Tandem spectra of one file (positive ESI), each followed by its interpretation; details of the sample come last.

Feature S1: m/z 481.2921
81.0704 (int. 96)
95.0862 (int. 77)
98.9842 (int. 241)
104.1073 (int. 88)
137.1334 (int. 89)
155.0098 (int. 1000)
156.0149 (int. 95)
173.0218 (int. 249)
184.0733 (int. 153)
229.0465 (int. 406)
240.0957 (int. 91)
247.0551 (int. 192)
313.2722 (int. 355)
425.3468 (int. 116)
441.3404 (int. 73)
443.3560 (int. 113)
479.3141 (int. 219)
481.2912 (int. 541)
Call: Small ions: 137.1334 C10H17+, 104.1073 C5H14NO+, 95.0862 C7H11+, 81.0704 C6H9+. RT = 7.6 min

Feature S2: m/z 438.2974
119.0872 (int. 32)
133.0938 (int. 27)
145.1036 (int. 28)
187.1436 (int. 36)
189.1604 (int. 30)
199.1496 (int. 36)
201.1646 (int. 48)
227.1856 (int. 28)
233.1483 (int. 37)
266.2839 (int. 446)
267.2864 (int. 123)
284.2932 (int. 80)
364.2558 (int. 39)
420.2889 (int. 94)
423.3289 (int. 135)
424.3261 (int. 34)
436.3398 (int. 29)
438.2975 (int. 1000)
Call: Tentatively the lipid LPE O-16:1 (C21H44NO6P, [M+H]+). RT = 7.5 min.
Annotated peaks: 438.2975 C21H45NO6P+ precursor; 420.2889 C21H43NO5P+ (H2O lost); 284.2932 C18H38NO+; 266.2839 C18H36N+; 201.1646 C15H21+; 199.1496 C15H19+

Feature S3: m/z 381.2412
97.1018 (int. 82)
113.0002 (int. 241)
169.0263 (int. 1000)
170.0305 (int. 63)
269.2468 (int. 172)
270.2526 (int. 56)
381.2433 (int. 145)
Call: Small ions: 97.1018 C7H13+. Formula candidates: C18H38O6P+ 0.18. RT = 7.5 min

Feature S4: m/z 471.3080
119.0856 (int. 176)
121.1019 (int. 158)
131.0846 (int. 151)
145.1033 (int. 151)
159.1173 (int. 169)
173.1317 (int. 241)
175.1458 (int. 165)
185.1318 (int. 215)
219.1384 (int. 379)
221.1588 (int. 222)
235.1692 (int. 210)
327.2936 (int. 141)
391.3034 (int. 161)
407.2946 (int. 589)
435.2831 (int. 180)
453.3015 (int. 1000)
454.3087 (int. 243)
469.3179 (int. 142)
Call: Ion formula probably C29H43O5+. A better scan would help confirm this. RT = 7.5 min.
Annotated peaks: 453.3015 C29H41O4+ (H2O lost); 407.2946 C28H39O2+ (CH2O2 + H2O lost); 235.1692 C15H23O2+; 219.1384 C14H19O2+; 185.1318 C14H17+; 173.1317 C13H17+; 159.1173 C12H15+; 131.0846 C10H11+; 121.1019 C9H13+; 119.0856 C9H11+

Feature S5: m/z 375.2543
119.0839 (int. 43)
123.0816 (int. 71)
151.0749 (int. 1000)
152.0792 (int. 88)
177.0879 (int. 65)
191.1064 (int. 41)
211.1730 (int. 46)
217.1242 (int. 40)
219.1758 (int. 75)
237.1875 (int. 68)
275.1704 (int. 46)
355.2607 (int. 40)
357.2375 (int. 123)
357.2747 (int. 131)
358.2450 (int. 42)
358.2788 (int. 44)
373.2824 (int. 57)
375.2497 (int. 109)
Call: Ion formula probably C23H35O4+. RT = 7.5 min.
Annotated peaks: 375.2497 C23H35O4+ precursor; 219.1758 C15H23O+; 191.1064 C12H15O2+; 151.0749 C9H11O2+; 123.0816 C8H11O+

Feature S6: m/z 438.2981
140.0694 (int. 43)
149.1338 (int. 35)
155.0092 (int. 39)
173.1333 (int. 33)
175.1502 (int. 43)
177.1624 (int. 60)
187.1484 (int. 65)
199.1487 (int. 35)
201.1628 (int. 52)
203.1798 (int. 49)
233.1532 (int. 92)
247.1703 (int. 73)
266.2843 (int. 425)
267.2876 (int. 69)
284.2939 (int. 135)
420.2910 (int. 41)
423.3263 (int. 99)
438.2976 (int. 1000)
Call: Ion formula probably C21H45NO6P+. RT = 7.4 min.
Annotated peaks: 438.2976 C21H45NO6P+ precursor; 284.2939 C18H38NO+; 266.2843 C18H36N+; 233.1532 C15H21O2+; 203.1798 C15H23+; 201.1628 C15H21+; 199.1487 C15H19+; 187.1484 C14H19+; 177.1624 C13H21+; 173.1333 C13H17+; 155.0092 C3H8O5P+; 140.0694 C7H10NO2+

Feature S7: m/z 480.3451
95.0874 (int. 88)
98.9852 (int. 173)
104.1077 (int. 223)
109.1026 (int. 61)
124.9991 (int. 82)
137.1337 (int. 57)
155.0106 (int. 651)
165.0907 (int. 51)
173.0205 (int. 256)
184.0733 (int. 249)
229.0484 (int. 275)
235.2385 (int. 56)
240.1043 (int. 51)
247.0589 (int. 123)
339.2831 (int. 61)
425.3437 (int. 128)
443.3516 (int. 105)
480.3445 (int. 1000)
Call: Likely the lipid LPC O-16:1 (C24H50NO6P, [M+H]+). RT = 7.6 min.
Annotated peaks: 480.3445 C24H51NO6P+ precursor; 184.0733 C5H15NO4P+; 173.0205 C3H10O6P+; 165.0907 C10H13O2+; 155.0106 C3H8O5P+; 137.1337 C10H17+; 124.9991 C2H6O4P+; 104.1077 C5H14NO+; 98.9852 H4O4P+

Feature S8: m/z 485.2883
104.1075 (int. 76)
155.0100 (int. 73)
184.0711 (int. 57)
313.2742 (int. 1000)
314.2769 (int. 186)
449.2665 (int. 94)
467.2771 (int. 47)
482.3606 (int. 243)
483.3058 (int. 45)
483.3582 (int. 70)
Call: Likely the lipid LPG 16:0 (C22H45O9P, [M+H]+). RT = 7.5 min.
Annotated peaks: 467.2771 C22H44O8P+ (H2O lost); 449.2665 C22H42O7P+ (2 H2O lost); 313.2742 C19H37O3+; 155.0100 C3H8O5P+

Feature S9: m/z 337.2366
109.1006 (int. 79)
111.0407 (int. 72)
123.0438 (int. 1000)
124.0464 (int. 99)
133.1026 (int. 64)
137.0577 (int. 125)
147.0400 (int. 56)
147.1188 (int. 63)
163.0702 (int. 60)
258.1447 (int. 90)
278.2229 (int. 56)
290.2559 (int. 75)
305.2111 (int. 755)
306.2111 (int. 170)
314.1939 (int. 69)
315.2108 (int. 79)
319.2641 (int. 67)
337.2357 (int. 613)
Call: C20H33O4+; most likely C20H32O4 as [M+H]+. No structure assigned. RT = 7.6 min.
Annotated peaks: 337.2357 C20H33O4+ precursor; 305.2111 C19H29O3+ (CH4O lost); 123.0438 C7H7O2+; 109.1006 C8H13+

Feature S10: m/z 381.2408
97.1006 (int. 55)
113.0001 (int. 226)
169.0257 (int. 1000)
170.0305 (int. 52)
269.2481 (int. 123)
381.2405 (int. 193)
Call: Formula candidates: C18H38O6P+ 0.71; C23H34NaO3+ 0.08. The first would be C18H37O6P as [M+H]+. Under C18H38O6P+: assigned ions: 269.2481 C17H33O2+, 169.0257 C4H10O5P+, 113.0001 CH6O4P+, 97.1006 C7H13+. RT = 7.5 min

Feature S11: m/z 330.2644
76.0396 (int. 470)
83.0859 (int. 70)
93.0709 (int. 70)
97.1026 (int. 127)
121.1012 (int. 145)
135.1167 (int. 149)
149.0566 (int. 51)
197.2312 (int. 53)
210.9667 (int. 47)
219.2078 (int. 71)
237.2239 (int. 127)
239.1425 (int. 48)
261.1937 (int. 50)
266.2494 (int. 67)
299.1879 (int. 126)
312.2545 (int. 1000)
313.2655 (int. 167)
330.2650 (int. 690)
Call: [M+H]+ of C18H35NO4; a weak lead is 3-hydroxyhexadecanoyl glycine, CCCCCCCCCCCCCC(O)CC(=O)NCC(=O)O or something close to it. Likely class: Carboxylic acids and derivatives. RT = 7.5 min.
Candidates for C18H35NO4 [M+H]+, with the chance of each: 3-hydroxyhexadecanoyl glycine, CCCCCCCCCCCCCC(O)CC(=O)NCC(=O)O (18%); not listed (82%)
Annotated peaks: 330.2650 C18H36NO4+ precursor; 312.2545 C18H34NO3+ (H2O lost); 266.2494 C17H32NO+ (CH2O2 + H2O lost); 135.1167 C10H15+; 121.1012 C9H13+; 93.0709 C7H9+; 83.0859 C6H11+; 76.0396 C2H6NO2+

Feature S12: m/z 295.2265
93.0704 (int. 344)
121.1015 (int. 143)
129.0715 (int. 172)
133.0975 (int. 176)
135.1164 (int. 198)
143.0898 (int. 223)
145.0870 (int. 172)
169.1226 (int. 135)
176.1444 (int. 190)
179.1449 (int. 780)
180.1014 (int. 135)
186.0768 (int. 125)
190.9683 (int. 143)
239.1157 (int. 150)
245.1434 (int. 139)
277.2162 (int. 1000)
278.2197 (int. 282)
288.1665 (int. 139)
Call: C18H31O3+; most likely C18H30O3 as [M+H]+. No structure assigned. Much of the strong signal is not assigned to this ion. RT = 7.5 min

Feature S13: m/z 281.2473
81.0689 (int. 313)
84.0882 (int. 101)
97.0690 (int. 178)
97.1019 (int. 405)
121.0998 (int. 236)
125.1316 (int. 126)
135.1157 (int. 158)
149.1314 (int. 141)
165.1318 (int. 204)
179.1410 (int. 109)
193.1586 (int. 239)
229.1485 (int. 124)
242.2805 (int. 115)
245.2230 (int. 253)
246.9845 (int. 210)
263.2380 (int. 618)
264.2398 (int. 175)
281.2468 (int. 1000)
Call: Ion formula C18H33O2+; adduct and structure open. RT = 7.5 min

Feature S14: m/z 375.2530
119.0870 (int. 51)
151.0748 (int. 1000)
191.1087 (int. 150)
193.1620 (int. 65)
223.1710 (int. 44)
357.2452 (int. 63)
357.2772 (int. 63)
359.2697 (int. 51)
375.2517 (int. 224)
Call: C23H35O4+; most likely C23H34O4 as [M+H]+. No structure assigned. RT = 7.5 min.
Annotated peaks: 375.2517 C23H35O4+ precursor; 357.2452 C23H33O3+ (H2O lost); 223.1710 C14H23O2+; 151.0748 C9H11O2+

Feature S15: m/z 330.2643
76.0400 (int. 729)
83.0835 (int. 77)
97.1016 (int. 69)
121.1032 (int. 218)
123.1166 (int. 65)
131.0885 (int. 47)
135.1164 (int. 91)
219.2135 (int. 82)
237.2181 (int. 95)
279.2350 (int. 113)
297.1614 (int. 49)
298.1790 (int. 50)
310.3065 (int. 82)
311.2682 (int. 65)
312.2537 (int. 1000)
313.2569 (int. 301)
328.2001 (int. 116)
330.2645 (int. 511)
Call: [M+H]+ of C18H35NO4; a weak lead is 3-hydroxyhexadecanoyl glycine, CCCCCCCCCCCCCC(O)CC(=O)NCC(=O)O or something close to it. A better scan would help confirm this. RT = 7.5 min.
Candidates for C18H35NO4 [M+H]+, with the chance of each: 3-hydroxyhexadecanoyl glycine, CCCCCCCCCCCCCC(O)CC(=O)NCC(=O)O (19%); not listed (81%)
Annotated peaks: 330.2645 C18H36NO4+ precursor; 312.2537 C18H34NO3+ (H2O lost); 135.1164 C10H15+; 123.1166 C9H15+; 97.1016 C7H13+; 76.0400 C2H6NO2+

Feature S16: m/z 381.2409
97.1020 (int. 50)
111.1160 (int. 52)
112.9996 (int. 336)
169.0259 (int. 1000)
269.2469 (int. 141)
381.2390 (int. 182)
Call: Small ions: 111.1160 C8H15+. Formula candidates: C18H38O6P+ 0.14. RT = 7.6 min

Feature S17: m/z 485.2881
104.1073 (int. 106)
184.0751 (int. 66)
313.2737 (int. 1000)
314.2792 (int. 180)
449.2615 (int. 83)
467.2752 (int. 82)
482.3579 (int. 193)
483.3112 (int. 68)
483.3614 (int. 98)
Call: Likely the lipid LPG 16:0 (C22H45O9P, [M+H]+). RT = 7.5 min.
Annotated peaks: 467.2752 C22H44O8P+ (H2O lost); 313.2737 C19H37O3+

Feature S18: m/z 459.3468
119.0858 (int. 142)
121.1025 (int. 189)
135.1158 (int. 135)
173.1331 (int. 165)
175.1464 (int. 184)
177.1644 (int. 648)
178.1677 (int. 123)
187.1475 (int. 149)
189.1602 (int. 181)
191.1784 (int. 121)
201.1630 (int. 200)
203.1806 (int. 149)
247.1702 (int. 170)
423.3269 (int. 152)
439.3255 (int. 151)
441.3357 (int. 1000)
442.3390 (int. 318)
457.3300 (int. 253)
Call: C29H47O4+; most likely C29H46O4 as [M+H]+. No structure assigned. Likely class: Prenol lipids. RT = 7.6 min.
Annotated peaks: 441.3357 C29H45O3+ (H2O lost); 423.3269 C29H43O2+ (2 H2O lost); 247.1702 C16H23O2+; 203.1806 C15H23+; 201.1630 C15H21+; 191.1784 C14H23+; 187.1475 C14H19+; 177.1644 C13H21+; 173.1331 C13H17+; 135.1158 C10H15+; 121.1025 C9H13+; 119.0858 C9H11+

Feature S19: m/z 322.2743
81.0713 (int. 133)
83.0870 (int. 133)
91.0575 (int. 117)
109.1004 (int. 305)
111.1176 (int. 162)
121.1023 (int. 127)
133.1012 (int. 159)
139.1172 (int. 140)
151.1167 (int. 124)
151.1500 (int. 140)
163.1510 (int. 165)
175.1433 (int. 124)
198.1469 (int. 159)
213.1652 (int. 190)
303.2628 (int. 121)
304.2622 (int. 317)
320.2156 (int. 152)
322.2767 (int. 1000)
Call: Ion formula C20H36NO2+; adduct and structure open. RT = 7.6 min

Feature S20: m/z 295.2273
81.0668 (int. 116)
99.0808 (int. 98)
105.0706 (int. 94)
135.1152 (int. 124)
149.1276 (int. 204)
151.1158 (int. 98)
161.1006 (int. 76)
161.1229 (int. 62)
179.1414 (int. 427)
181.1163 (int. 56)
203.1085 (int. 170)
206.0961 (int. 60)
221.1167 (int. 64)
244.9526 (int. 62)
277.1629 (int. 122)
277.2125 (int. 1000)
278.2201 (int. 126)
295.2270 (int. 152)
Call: C18H31O3+; most likely C18H30O3 as [M+H]+. No structure assigned. RT = 7.5 min

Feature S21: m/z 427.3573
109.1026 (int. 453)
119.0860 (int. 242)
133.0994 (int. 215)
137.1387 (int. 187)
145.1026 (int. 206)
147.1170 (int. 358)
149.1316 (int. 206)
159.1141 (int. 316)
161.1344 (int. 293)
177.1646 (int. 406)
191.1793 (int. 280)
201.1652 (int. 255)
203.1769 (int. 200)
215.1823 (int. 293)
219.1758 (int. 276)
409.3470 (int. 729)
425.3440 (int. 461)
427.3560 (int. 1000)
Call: C29H47O2+; most likely C29H46O2 as [M+H]+. No structure assigned. RT = 7.6 min

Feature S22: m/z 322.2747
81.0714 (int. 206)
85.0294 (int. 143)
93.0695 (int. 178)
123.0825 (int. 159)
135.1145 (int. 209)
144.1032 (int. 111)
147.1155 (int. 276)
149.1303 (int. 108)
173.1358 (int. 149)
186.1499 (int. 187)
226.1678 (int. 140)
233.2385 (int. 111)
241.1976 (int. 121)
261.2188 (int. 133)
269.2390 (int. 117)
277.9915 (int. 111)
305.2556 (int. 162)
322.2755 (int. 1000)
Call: Ion formula probably C20H36NO2+. RT = 7.6 min

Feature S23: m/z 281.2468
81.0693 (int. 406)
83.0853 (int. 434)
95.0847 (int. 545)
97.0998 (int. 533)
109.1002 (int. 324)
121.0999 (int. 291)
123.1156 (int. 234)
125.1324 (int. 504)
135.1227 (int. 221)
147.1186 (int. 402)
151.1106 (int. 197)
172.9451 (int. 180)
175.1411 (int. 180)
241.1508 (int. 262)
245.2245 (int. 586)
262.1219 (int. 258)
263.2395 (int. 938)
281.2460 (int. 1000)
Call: Ion formula C18H33O2+; adduct and structure open. RT = 7.5 min

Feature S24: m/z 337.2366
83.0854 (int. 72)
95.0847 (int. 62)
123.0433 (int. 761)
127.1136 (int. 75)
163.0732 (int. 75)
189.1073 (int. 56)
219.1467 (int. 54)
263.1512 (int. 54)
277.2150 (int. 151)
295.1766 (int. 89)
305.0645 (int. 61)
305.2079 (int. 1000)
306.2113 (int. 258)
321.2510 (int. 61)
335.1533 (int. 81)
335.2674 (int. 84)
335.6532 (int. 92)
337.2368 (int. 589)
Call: C20H33O4+; most likely C20H32O4 as [M+H]+. No structure assigned. RT = 7.6 min

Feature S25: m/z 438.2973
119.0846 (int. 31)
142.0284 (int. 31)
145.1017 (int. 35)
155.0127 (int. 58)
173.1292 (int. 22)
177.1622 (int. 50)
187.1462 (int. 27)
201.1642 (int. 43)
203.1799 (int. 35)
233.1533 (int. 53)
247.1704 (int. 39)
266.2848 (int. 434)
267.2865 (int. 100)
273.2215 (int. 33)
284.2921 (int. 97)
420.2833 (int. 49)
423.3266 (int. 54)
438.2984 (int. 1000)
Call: Ion formula probably C21H45NO6P+. RT = 7.5 min.
Annotated peaks: 438.2984 C21H45NO6P+ precursor; 273.2215 C19H29O+; 266.2848 C18H36N+; 233.1533 C15H21O2+; 203.1799 C15H23+; 201.1642 C15H21+; 145.1017 C11H13+; 119.0846 C9H11+

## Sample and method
Organism: Mus musculus
Mass spectrometer: maXis
Sample: material: cecum; treatment: control with PIC
Study: CalTech murine model autism study
Tags: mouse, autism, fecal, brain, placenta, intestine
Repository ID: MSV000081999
